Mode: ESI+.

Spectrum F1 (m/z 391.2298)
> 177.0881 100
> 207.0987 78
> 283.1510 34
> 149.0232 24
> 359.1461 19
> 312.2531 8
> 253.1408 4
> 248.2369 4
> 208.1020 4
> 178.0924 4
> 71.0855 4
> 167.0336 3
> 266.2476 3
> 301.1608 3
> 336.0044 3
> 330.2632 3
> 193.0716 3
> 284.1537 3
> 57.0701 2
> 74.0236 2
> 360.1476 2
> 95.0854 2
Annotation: Likely Hexa(methoxymethyl)melamine, COCN(COC)c1nc(N(COC)COC)nc(N(COC)COC)n1 (C15H30N6O6, [M+H]+). Class: Organonitrogen compounds. Confidence 0.90. Retention 4.4 min.
Annotated peaks: m/z 149.0232 C8H5O3+ | m/z 177.0881 C7H9N6+ | m/z 207.0987 C8H11N6O+
Possible structures for C15H30N6O6 [M+H]+ (probability): Hexa(methoxymethyl)melamine, COCN(COC)c1nc(N(COC)COC)nc(N(COC)COC)n1 0.90 | not listed 0.10

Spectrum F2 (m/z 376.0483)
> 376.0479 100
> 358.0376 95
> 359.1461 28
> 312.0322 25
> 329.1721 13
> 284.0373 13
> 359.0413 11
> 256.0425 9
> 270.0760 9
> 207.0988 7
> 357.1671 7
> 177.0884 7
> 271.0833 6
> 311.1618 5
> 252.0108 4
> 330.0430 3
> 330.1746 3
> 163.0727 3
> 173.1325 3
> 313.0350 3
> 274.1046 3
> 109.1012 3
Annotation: C17H14NO7S+; most likely C17H13NO7S as [M+H]+. No structure assigned. Confidence 0.79. Retention 4.3 min.
Annotated peaks: m/z 256.0425 C14H10NO2S+ | m/z 270.0760 C15H12NO4+ | m/z 284.0373 C15H10NO3S+ (loss of C2H4O4) | m/z 312.0322 C16H10NO4S+ (loss of CH2O2 + H2O) | m/z 358.0376 C17H12NO6S+ (loss of H2O) | m/z 376.0479 C17H14NO7S+ precursor

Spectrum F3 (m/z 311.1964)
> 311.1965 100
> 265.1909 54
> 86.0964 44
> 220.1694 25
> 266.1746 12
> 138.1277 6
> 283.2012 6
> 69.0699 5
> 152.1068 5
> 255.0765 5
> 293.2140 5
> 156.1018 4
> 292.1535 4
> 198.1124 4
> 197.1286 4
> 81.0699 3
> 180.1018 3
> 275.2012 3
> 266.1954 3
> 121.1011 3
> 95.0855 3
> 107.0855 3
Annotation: Ion formula probably C16H27N2O4+. This scan alone may not settle the call. Confidence 0.84. Retention 4.4 min.
Annotated peaks: m/z 69.0699 C5H9+ | m/z 81.0699 C6H9+ | m/z 86.0964 C5H12N+ | m/z 95.0855 C7H11+ | m/z 107.0855 C8H11+ | m/z 138.1277 C9H16N+ | m/z 152.1068 C9H14NO+ | m/z 156.1018 C8H14NO2+ | m/z 180.1018 C10H14NO2+ | m/z 197.1286 C10H17N2O2+ | m/z 198.1124 C10H16NO3+ | m/z 220.1694 C14H22NO+ (loss of C2H5NO3) | m/z 265.1909 C15H25N2O2+ (loss of CH2O2) | m/z 266.1746 C15H24NO3+ (loss of CH3NO) | m/z 283.2012 C15H27N2O3+ (loss of CO) | m/z 311.1965 C16H27N2O4+ precursor

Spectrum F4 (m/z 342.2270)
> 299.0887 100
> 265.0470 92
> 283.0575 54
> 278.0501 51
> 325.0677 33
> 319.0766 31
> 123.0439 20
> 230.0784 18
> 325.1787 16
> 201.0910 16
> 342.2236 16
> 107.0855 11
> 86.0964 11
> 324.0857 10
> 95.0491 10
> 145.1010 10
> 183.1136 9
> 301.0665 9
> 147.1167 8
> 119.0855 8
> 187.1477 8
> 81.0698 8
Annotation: Composition C18H32NO5+; not identified further. This scan alone may not settle the call. Much of the strong signal is not assigned to this ion. Retention 4.3 min.

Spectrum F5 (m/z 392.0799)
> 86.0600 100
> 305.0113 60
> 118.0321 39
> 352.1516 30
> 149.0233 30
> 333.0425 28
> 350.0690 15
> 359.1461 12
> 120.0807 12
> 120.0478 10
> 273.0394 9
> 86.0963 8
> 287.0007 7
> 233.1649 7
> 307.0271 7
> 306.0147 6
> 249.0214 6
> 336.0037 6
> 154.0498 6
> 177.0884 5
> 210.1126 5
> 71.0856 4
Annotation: C18H18NO7S+; most likely C18H17NO7S as [M+H]+. No structure assigned. Confidence 0.76. Retention 4.5 min.
Annotated peaks: m/z 71.0856 C5H11+ | m/z 86.0600 C4H8NO+ | m/z 118.0321 C4H8NOS+ | m/z 120.0478 C4H10NOS+ | m/z 120.0807 C8H10N+ | m/z 149.0233 C8H5O3+ | m/z 154.0498 C7H8NO3+ | m/z 249.0214 C12H9O4S+ | m/z 273.0394 C14H9O6+ | m/z 305.0113 C14H9O6S+ (loss of C4H9NO) | m/z 307.0271 C14H11O6S+ (loss of C4H7NO) | m/z 333.0425 C16H13O6S+ (loss of C2H5NO) | m/z 350.0690 C16H16NO6S+ (loss of C2H2O)

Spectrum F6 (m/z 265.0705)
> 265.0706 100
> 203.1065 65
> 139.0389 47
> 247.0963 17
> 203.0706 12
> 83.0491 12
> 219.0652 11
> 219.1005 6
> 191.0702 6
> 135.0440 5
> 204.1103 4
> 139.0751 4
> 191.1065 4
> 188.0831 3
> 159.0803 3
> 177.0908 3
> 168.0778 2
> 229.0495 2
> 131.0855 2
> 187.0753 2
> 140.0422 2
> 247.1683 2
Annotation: C13H13O6+; most likely C13H12O6 as [M+H]+. No structure assigned. Retention 4.3 min.

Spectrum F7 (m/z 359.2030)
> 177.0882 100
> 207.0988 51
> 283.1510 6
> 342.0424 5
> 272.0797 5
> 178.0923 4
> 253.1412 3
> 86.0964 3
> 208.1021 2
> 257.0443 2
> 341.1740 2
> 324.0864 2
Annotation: Composition C14H27N6O5+; not identified further. Class: Organonitrogen compounds. Confidence 0.97. Retention 4.4 min.
Annotated peaks: m/z 177.0882 C7H9N6+ | m/z 283.1510 C11H19N6O3+ (loss of C3H8O2)
Possible structures for C14H28N6O6 [M+H-H2O]+ (probability): COCN(CO)c1nc(N(COC)COC)nc(N(COC)COC)n1 0.30 | not listed 0.70

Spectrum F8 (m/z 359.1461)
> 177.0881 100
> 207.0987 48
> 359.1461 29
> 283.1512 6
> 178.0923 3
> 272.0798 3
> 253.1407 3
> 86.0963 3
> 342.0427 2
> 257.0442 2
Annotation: C18H24NaO6+; most likely C18H24O6 as [M+Na]+. No structure assigned. Confidence 0.80. Retention 4.3 min.
Annotated peaks: m/z 177.0881 C9H14NaO2+ | m/z 207.0987 C10H16NaO3+ | m/z 359.1461 C18H24NaO6+ precursor

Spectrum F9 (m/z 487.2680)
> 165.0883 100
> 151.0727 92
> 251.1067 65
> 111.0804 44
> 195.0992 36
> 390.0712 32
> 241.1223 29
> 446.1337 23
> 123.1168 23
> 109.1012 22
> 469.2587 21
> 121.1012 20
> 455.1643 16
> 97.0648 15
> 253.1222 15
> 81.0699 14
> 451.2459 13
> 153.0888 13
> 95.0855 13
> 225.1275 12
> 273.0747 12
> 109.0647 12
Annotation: Ion formula probably C28H39O7+. Confidence 0.62. Retention 4.3 min.
Annotated peaks: m/z 81.0699 C6H9+ | m/z 95.0855 C7H11+ | m/z 97.0648 C6H9O+ | m/z 109.0647 C7H9O+ | m/z 109.1012 C8H13+ | m/z 111.0804 C7H11O+ | m/z 123.1168 C9H15+ | m/z 225.1275 C16H17O+ | m/z 241.1223 C16H17O2+ | m/z 251.1067 C17H15O2+ | m/z 253.1222 C17H17O2+ | m/z 273.0747 C15H13O5+ | m/z 469.2587 C28H37O6+ (loss of H2O)
Possible structures for C28H38O7 [M+H]+ (probability): Withastramonolide, CC1=C(CO)C(=O)OC(C(C)C2CCC3C4C5OC5C5(O)CC=CC(=O)C5(C)C4CC(O)C23C)C1 0.06 | CC1=C(C)C(=O)OC(C(C)(O)C2CCC3C2(C)CCC2C3(O)C3OC3C3(O)CC=CC(=O)C23C)C1 0.05 | 18-hydroxywithanolide D, CC1=C(C)C(=O)OC(C(C)(O)C2CCC3C4CC5OC56C(O)C=CC(=O)C6(C)C4CCC32CO)C1 0.04 | not listed 0.85

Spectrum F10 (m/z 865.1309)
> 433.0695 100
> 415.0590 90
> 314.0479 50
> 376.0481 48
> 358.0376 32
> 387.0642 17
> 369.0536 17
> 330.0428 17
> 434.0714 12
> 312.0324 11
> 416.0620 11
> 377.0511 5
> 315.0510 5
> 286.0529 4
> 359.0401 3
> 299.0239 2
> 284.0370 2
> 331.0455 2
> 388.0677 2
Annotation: Ion formula probably C38H33N4O16S2+. Class: Carboxylic acids and derivatives. Confidence 0.83. Retention 4.5 min.

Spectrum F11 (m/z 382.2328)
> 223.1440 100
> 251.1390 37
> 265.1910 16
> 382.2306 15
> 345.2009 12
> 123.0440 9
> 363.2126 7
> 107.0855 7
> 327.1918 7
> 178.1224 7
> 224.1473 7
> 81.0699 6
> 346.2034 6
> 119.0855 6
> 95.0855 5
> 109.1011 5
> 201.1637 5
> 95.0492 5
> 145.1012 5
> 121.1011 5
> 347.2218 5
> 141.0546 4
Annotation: Low-mass fragments fit 123.0440 C7H7O2+, 119.0855 C9H11+, 107.0855 C8H11+, 95.0855 C7H11+, 81.0699 C6H9+. Tentative formulas, best first: C19H32N3O5+ (score 0.30, explains 79%). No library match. Retention 4.3 min.

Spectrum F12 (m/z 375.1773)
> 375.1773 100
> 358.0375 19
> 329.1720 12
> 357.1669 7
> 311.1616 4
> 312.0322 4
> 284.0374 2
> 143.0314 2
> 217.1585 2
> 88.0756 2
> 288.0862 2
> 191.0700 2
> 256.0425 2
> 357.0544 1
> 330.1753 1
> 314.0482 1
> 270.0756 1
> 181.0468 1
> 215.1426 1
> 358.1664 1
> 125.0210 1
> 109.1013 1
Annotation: Ion formula probably C19H28NaO6+. Confidence 0.63. Retention 4.4 min.
Annotated peaks: m/z 109.1013 C8H13+ | m/z 125.0210 C4H6NaO3+ | m/z 143.0314 C4H8NaO4+ | m/z 181.0468 C7H10NaO4+ | m/z 191.0700 C11H11O3+ | m/z 215.1426 C15H19O+ | m/z 217.1585 C15H21O+ | m/z 311.1616 C18H24NaO3+ (loss of CH2O2 + H2O) | m/z 329.1720 C18H26NaO4+ (loss of CH2O2) | m/z 357.1669 C19H26NaO5+ (loss of H2O) | m/z 375.1773 C19H28NaO6+ precursor

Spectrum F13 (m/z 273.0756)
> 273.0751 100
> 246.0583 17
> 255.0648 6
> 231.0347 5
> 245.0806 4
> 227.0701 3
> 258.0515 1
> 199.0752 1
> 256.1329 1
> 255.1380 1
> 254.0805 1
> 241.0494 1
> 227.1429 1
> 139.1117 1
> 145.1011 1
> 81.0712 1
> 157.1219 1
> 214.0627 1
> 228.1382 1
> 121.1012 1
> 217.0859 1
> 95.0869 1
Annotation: C15H13O5+; most likely C15H12O5 as [M+H]+. No structure assigned. Retention 4.3 min.

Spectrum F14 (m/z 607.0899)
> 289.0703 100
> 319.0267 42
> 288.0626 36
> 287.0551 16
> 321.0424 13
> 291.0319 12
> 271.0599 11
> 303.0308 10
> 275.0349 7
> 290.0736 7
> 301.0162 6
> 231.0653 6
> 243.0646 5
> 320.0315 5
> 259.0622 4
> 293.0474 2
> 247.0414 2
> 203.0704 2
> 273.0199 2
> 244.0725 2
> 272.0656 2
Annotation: Ion formula probably C30H23O12S+. Confidence 0.81. Retention 4.3 min.
Annotated peaks: m/z 231.0653 C13H11O4+ | m/z 243.0646 C14H11O4+ | m/z 271.0599 C15H11O5+ | m/z 287.0551 C15H11O6+ | m/z 288.0626 C15H12O6+• | m/z 289.0703 C15H13O6+ | m/z 291.0319 C14H11O5S+ | m/z 301.0162 C15H9O5S+ | m/z 319.0267 C15H11O6S+ | m/z 321.0424 C15H13O6S+

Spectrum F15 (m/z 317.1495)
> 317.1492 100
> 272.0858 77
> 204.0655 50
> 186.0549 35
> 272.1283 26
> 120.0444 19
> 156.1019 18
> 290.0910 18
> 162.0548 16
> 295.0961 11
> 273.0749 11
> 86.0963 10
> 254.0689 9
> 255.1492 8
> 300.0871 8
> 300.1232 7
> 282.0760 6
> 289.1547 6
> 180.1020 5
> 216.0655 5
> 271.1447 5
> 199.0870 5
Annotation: C17H21N2O4+; most likely C17H20N2O4 as [M+H]+. No structure assigned. Confidence 0.73. Retention 4.3 min.
Annotated peaks: m/z 86.0963 C5H12N+ | m/z 120.0444 C7H6NO+ | m/z 156.1019 C8H14NO2+ | m/z 162.0548 C9H8NO2+ | m/z 180.1020 C10H14NO2+ | m/z 186.0549 C11H8NO2+ | m/z 199.0870 C12H11N2O+ | m/z 204.0655 C11H10NO3+ | m/z 216.0655 C12H10NO3+ | m/z 255.1492 C16H19N2O+ (loss of CH2O3) | m/z 271.1447 C16H19N2O2+ (loss of CH2O2) | m/z 272.1283 C16H18NO3+ (loss of CH3NO) | m/z 289.1547 C16H21N2O3+ (loss of CO) | m/z 300.1232 C17H18NO4+ (loss of NH3) | m/z 317.1492 C17H21N2O4+ precursor

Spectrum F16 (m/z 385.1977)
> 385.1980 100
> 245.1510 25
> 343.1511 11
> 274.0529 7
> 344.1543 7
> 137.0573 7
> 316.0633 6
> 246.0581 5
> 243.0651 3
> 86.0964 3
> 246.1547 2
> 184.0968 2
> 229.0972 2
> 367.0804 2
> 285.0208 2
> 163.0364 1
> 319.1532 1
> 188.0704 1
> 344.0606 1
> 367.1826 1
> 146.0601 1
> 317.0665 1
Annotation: Losses from the precursor: C3H6 to 343.1511. Low-mass fragments fit 86.0964 C5H12N+. No confident formula. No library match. Retention 4.4 min.

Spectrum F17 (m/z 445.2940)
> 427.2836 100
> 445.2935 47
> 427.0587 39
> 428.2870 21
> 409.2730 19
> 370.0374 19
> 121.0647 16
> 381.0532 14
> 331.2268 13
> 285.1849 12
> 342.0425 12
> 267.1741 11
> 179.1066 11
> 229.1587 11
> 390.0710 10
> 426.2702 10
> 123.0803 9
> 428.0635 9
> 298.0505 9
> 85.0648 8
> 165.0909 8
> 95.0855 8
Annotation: C27H41O5+; most likely C27H40O5 as [M+H]+. No structure assigned. Class: Steroids and steroid derivatives. Confidence 0.77. Retention 4.3 min.
Annotated peaks: m/z 85.0648 C5H9O+ | m/z 95.0855 C7H11+ | m/z 121.0647 C8H9O+ | m/z 123.0803 C8H11O+ | m/z 165.0909 C10H13O2+ | m/z 179.1066 C11H15O2+ | m/z 229.1587 C16H21O+ | m/z 267.1741 C19H23O+ | m/z 285.1849 C19H25O2+ | m/z 331.2268 C21H31O3+ | m/z 409.2730 C27H37O3+ (loss of 2 H2O) | m/z 427.2836 C27H39O4+ (loss of H2O) | m/z 445.2935 C27H41O5+ precursor

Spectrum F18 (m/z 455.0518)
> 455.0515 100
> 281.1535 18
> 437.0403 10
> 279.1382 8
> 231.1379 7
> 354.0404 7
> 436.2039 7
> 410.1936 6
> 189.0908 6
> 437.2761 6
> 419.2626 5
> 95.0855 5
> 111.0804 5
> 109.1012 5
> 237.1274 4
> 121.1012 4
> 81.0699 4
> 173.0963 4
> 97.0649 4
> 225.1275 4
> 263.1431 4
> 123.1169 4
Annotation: Ion formula probably C19H16N2NaO8S+. Another ion of the same compound would help confirm this. Retention 4.5 min.

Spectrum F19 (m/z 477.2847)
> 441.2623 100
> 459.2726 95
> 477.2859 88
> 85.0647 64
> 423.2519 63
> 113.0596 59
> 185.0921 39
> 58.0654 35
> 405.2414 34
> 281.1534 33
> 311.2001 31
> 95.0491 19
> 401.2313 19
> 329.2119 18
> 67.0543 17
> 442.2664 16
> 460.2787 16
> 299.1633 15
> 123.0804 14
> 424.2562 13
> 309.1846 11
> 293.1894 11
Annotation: C27H41O7+; most likely C27H40O7 as [M+H]+. No structure assigned. Confidence 0.78. Retention 4.3 min.
Annotated peaks: m/z 67.0543 C5H7+ | m/z 85.0647 C5H9O+ | m/z 95.0491 C6H7O+ | m/z 113.0596 C6H9O2+ | m/z 123.0804 C8H11O+ | m/z 299.1633 C19H23O3+ | m/z 311.2001 C21H27O2+ | m/z 329.2119 C21H29O3+ | m/z 401.2313 C24H33O5+ (loss of C3H8O2) | m/z 405.2414 C27H33O3+ (loss of H8O4) | m/z 423.2519 C27H35O4+ (loss of 3 H2O) | m/z 441.2623 C27H37O5+ (loss of 2 H2O) | m/z 459.2726 C27H39O6+ (loss of H2O) | m/z 477.2859 C27H41O7+ precursor

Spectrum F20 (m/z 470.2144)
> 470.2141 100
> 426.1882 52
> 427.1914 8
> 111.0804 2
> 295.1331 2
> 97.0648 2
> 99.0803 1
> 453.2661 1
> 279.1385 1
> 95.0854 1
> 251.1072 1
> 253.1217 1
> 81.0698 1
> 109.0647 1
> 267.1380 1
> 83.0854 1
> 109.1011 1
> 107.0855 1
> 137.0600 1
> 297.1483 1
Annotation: C24H33NNaO7+; most likely C24H33NO7 as [M+Na]+. No structure assigned. Confidence 0.77. Retention 4.3 min.
Annotated peaks: m/z 111.0804 C7H11O+ | m/z 426.1882 C22H29NNaO6+ (loss of C2H4O) | m/z 470.2141 C24H33NNaO7+ precursor

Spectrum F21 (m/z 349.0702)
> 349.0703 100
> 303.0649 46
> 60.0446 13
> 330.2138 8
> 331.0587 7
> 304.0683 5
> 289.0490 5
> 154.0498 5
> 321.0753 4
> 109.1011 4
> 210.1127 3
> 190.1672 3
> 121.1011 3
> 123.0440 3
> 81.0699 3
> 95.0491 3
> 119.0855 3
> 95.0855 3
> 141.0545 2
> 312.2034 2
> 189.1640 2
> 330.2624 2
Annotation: C20H13O6+; most likely C20H12O6 as [M+H]+. No structure assigned. Confidence 0.75. Retention 4.5 min.
Annotated peaks: m/z 303.0649 C19H11O4+ (loss of CH2O2) | m/z 321.0753 C19H13O5+ (loss of CO) | m/z 331.0587 C20H11O5+ (loss of H2O) | m/z 349.0703 C20H13O6+ precursor
Possible structures for C20H12O6 [M+H]+ (probability): O=c1ccc2c3c4c(c(O)cc3c3ccc(O)c1c3-2)C(O)C1OC1C=4O 0.11 | not listed 0.89

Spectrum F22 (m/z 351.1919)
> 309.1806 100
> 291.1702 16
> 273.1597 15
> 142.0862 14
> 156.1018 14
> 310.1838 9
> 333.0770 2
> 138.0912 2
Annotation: Losses from the precursor: C2H2O to 309.1806, C2H4O2 to 291.1702. Low-mass fragments fit 156.1018 C8H14NO2+, 142.0862 C7H12NO2+. Tentative formulas, best first: C18H27N2O5+ (score 0.24, explains 83%). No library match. Retention 4.4 min.

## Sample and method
Species: Alternaria
Mass spectrometer: Q Exactive
Study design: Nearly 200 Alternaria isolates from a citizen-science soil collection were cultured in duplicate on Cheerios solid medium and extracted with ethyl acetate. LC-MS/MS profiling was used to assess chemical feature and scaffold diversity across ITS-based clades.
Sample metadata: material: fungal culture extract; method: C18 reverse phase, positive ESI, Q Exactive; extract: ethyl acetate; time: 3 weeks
Dataset: Chemical and Genetic Fungal Diversity
Keywords: LCMS, ALTERNARIA
Accession: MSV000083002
